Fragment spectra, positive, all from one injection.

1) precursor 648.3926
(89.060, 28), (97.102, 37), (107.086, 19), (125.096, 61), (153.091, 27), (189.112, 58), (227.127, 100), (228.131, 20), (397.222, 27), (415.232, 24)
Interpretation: Ion formula probably C32H58NO12+. Eluted at 4.9 min.
Annotated peaks: 415.232 C21H35O8+; 397.222 C21H33O7+; 227.127 C12H19O4+; 189.112 C9H17O4+; 153.091 C9H13O2+; 107.086 C8H11+; 97.102 C7H13+; 89.060 C4H9O2+

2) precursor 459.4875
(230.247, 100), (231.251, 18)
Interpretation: Ion formula probably C28H63N2O2+. Confidence 0.71. Eluted at 4.8 min.
Annotated peaks: 230.247 C14H32NO+

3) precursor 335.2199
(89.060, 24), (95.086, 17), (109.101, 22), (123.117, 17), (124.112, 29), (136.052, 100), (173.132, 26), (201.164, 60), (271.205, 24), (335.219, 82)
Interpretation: Precursor loses CH2O2 + H2O to 271.205. Low-mass fragments fit 173.132 C13H17+, 124.112 C8H14N+, 123.117 C9H15+, 109.101 C8H13+, 95.086 C7H11+, 89.060 C4H9O2+. Formula: undetermined. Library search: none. Eluted at 4.8 min.

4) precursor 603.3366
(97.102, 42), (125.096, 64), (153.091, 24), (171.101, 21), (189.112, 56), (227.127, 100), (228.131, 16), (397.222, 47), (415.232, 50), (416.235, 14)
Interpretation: Ion formula probably C30H51O12+. Eluted at 4.9 min.
Annotated peaks: 415.232 C21H35O8+; 397.222 C21H33O7+; 227.127 C12H19O4+; 189.112 C9H17O4+; 171.101 C9H15O3+; 153.091 C9H13O2+; 97.102 C7H13+

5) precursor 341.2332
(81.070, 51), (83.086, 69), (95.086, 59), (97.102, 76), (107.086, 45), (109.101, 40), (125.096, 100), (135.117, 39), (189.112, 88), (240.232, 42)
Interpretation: Ion formula probably C19H33O5+. Another ion of the same compound would help confirm this. Confidence 0.73. Eluted at 5.0 min.
Annotated peaks: 189.112 C9H17O4+; 135.117 C10H15+; 109.101 C8H13+; 107.086 C8H11+; 97.102 C7H13+; 95.086 C7H11+; 83.086 C6H11+; 81.070 C6H9+

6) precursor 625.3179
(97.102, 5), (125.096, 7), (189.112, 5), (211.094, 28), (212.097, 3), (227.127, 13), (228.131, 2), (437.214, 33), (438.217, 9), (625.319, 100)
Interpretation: Ion formula probably C30H50NaO12+. Eluted at 4.9 min.
Annotated peaks: 625.319 precursor; 437.214 C21H34NaO8+; 227.127 C12H19O4+; 211.094 C9H16NaO4+; 189.112 C9H17O4+; 97.102 C7H13+

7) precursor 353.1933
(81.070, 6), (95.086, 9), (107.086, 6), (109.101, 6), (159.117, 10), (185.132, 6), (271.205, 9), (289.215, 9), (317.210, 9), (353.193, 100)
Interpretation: Likely formula C17H30O6 ([M+Na]+, ion C17H30NaO6+). Another ion of the same compound would help confirm this. Confidence 0.75. Eluted at 4.7 min.
Annotated peaks: 353.193 precursor; 185.132 C14H17+; 159.117 C12H15+; 109.101 C8H13+; 107.086 C8H11+; 95.086 C7H11+; 81.070 C6H9+

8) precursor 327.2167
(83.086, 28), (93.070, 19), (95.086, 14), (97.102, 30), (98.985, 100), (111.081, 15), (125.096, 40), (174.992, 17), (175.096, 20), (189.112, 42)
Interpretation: Ion formula probably C18H31O5+. Confidence 0.82. Eluted at 4.7 min.
Annotated peaks: 189.112 C9H17O4+; 175.096 C8H15O4+; 111.081 C7H11O+; 97.102 C7H13+; 95.086 C7H11+; 93.070 C7H9+; 83.086 C6H11+

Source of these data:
Source given for the study: environmental samples
MS platform: Q Exactive
Preparation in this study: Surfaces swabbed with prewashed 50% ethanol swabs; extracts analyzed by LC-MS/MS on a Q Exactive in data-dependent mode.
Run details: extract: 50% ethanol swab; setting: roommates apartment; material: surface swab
Project: MS Human Habitat Group 4
Tags: Room, floor, furniture, environment
Accession: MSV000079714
